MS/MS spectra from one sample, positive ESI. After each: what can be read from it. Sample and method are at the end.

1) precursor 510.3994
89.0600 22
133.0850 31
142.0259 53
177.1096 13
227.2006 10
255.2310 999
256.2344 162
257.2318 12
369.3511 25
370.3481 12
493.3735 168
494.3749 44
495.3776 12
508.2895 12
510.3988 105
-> Tentatively CCCCCCCCCCCCCC(=O)OCCOCCOCCOCCOCCOCCO or a related isomer (C26H52O8, [M+NH4]+). Likely class: Fatty Acyls. Confidence 0.60. Elutes at 7.0 min.
Candidates for C26H52O8 [M+NH4]+, with the chance of each: CCCCCCCCCCCCCC(=O)OCCOCCOCCOCCOCCOCCO, p=0.60; not listed, p=0.40
Annotated peaks: m/z 255.2310 C16H31O2+; m/z 493.3735 C26H53O8+; m/z 510.3988 C26H56NO8+ precursor

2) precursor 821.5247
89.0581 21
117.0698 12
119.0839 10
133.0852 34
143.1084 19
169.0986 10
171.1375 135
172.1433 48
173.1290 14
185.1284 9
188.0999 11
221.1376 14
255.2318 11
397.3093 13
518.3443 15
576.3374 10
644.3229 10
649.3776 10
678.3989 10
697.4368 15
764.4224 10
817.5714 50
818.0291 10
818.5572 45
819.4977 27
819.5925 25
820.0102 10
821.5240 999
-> Ion formula probably C40H78NaO15+. This scan alone may not settle the call. Elutes at 7.0 min.

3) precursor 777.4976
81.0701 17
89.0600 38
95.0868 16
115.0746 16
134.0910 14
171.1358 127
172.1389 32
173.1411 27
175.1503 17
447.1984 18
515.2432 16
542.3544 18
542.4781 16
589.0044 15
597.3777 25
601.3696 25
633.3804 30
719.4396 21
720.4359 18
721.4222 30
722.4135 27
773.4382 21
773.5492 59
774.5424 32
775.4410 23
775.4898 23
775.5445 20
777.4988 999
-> Ion formula probably C38H74NaO14+. This scan alone may not settle the call. Elutes at 7.0 min.

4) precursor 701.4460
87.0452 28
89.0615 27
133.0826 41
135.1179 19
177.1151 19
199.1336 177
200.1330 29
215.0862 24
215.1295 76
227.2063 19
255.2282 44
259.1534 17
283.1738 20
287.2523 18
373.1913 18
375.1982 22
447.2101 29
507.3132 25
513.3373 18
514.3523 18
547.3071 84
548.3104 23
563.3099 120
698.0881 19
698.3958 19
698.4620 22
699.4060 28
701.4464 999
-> Ion formula probably C35H66NaO12+. Another ion of the same compound would help confirm this. Elutes at 7.0 min.

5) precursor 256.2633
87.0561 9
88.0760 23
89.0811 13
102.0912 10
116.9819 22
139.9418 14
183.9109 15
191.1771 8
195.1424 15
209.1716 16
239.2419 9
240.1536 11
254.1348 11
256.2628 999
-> Likely formula C16H33NO ([M+H]+, ion C16H34NO+). Elutes at 7.0 min.

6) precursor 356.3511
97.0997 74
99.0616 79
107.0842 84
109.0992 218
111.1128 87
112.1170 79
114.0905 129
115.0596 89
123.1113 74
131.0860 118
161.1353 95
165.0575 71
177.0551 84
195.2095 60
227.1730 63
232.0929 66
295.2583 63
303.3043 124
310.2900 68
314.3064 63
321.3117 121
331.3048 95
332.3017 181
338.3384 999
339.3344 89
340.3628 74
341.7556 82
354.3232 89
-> Composition C22H46NO2+; not identified further. This scan alone may not settle the call. Elutes at 7.1 min.

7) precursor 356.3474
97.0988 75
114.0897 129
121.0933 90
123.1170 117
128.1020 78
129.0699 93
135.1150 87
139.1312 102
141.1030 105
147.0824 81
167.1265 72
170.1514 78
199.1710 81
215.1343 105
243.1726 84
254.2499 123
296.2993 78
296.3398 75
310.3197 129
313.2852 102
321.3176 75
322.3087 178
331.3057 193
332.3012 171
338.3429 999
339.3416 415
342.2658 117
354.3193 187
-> By mass alone: 129.0699 C10H9+, 123.1170 C9H15+. Elutes at 7.1 min.

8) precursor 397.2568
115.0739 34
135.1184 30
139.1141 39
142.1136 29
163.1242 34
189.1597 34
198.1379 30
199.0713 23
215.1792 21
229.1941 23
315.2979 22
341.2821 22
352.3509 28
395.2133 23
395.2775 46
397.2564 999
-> Ion formula probably C20H38NaO6+. Another ion of the same compound would help confirm this. Elutes at 7.1 min.

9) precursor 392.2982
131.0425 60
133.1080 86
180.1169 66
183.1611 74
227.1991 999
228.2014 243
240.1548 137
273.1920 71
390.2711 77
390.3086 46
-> Tentative formulas, best first: C20H42NO6+, score 0.08. Elutes at 7.1 min.

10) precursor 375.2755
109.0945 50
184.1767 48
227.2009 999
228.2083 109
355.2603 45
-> Ion formula probably C20H39O6+. This scan alone may not settle the call. Confidence 0.68. Elutes at 7.2 min.
Annotated peaks: m/z 227.2009 C14H27O2+

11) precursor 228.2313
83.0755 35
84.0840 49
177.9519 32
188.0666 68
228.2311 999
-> Ion formula probably C14H30NO+. This scan alone may not settle the call. Elutes at 7.2 min.

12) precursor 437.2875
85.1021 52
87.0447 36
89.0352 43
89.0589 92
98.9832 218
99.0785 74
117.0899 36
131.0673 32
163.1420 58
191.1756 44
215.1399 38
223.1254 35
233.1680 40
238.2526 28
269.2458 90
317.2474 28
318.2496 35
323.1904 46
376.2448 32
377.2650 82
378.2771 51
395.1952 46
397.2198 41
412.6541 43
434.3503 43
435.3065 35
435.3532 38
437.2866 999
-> Ion formula probably C25H41O6+. This scan alone may not settle the call. Elutes at 7.3 min.

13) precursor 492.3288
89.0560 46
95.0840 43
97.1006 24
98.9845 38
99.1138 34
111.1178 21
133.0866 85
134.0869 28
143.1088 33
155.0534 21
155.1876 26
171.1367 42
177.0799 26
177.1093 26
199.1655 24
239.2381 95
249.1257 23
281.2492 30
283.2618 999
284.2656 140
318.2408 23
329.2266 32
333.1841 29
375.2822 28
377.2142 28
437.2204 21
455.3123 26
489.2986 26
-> Ion formula probably C28H46NO6+. This scan alone may not settle the call. Confidence 0.73. Elutes at 7.3 min.
Annotated peaks: m/z 171.1367 C10H19O2+; m/z 283.2618 C18H35O2+

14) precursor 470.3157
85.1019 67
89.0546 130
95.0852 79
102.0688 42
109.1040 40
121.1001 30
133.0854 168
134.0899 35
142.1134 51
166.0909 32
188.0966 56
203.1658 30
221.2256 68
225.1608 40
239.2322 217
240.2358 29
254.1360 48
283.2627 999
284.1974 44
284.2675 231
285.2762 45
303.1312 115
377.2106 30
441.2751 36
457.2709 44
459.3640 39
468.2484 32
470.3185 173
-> By mass alone: 95.0852 C7H11+, 85.1019 C6H13+. Elutes at 7.3 min.

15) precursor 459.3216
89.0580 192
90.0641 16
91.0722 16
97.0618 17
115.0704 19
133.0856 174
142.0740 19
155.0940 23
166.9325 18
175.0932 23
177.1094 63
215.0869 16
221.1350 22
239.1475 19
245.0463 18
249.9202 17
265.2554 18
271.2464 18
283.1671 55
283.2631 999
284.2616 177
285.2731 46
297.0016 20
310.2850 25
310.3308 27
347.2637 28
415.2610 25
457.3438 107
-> Ion formula probably C27H43N2O4+. This scan alone may not settle the call. Confidence 0.71. Elutes at 7.4 min.
Annotated peaks: m/z 283.1671 C19H23O2+; m/z 283.2631 C18H35O2+

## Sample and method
Organism or sample type: Homo sapiens
MS platform: maXis
Study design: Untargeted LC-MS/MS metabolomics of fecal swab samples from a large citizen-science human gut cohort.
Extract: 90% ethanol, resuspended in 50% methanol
Clinical group: unhealthy (not otherwise specified)
Material: feces
Title: AmericanGut3K dataset
Repository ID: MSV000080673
